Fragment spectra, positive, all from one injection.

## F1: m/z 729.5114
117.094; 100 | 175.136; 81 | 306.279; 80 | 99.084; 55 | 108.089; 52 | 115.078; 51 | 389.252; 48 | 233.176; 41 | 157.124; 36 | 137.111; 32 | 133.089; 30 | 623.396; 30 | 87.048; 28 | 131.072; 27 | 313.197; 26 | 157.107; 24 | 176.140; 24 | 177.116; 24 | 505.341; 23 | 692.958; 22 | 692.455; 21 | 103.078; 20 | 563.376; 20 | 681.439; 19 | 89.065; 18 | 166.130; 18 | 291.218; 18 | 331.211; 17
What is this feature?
Fragments with one fitting formula: 157.124 C9H17O2+. Eluted at 8.4 min.

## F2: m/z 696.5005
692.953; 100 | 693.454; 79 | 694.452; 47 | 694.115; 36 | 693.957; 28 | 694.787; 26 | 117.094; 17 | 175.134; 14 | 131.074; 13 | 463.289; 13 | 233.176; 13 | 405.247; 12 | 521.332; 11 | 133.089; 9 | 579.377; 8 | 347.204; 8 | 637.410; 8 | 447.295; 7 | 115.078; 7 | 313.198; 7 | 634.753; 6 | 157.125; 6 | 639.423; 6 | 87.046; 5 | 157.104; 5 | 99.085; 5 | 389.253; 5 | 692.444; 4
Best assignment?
Fragments with one fitting formula: 157.125 C9H17O2+, 115.078 C6H11O2+. Eluted at 8.5 min.

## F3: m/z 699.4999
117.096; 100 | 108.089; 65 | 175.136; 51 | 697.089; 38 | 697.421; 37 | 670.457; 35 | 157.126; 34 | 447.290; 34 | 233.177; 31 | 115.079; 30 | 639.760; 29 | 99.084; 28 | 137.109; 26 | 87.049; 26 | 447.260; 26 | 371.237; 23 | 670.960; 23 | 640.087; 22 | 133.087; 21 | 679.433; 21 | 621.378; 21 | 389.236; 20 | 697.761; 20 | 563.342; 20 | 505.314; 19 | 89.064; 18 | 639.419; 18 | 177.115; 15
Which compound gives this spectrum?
Fragments with one fitting formula: 137.109 C8H13N2+. Eluted at 8.6 min.

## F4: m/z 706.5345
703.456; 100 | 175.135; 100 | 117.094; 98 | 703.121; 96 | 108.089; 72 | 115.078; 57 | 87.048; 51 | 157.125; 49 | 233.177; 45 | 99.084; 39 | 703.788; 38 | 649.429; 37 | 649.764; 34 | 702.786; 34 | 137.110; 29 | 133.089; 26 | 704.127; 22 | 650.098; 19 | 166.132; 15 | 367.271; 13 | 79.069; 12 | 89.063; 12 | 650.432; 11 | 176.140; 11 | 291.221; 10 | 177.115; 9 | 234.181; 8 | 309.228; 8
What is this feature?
Fragments with one fitting formula: 157.125 C9H17O2+. Eluted at 9.2 min.

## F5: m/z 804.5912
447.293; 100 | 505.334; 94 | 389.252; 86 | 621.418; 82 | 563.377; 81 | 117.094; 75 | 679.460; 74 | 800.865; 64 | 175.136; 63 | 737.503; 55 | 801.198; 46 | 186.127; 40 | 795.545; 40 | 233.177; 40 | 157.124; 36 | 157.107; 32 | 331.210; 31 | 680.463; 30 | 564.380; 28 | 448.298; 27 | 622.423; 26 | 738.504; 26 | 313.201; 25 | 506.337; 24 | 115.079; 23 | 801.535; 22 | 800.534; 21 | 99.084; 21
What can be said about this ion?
Fragments with one fitting formula: 157.124 C9H17O2+. Eluted at 9.8 min.

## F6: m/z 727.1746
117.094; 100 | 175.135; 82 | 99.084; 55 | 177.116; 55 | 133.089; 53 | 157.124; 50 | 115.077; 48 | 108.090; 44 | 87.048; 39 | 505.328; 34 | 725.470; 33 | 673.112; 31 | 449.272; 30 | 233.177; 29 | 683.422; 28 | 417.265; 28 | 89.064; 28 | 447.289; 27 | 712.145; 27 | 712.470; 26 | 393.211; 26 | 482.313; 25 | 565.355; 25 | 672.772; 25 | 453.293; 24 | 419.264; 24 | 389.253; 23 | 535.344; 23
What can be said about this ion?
Fragments with one fitting formula: 157.124 C9H17O2+, 115.077 C6H11O2+. Eluted at 9.9 min.

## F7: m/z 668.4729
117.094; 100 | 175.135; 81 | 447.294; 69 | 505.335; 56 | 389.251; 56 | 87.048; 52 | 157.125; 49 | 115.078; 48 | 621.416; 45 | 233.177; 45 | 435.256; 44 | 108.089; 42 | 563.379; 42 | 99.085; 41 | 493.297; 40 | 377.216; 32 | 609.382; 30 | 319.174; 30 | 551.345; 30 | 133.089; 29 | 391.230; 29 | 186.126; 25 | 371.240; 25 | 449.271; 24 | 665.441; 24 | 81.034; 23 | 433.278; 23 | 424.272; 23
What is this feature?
Fragments with one fitting formula: 157.125 C9H17O2+. Eluted at 10.0 min.

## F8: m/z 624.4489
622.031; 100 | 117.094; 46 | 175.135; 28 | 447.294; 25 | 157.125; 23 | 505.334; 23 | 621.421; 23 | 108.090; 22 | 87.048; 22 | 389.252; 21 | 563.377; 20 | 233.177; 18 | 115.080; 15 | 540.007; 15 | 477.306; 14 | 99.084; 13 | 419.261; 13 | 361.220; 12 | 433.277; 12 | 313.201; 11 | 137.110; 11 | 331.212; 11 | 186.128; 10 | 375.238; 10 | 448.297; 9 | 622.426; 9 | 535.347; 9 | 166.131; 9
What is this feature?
Fragments with one fitting formula: 137.110 C8H13N2+. Eluted at 10.2 min.

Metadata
Organism: Mus musculus
Acquired on: impact
Material: feces
Extract: 50% methanol
Treatment: uninfected control
Time: day 35 post-infection
Latitude and longitude as deposited: 32.84 N, 117.26 W
Method: LC-MS C18 positive ESI, maXis Impact
Health: healthy
Infection phase: post
Accession: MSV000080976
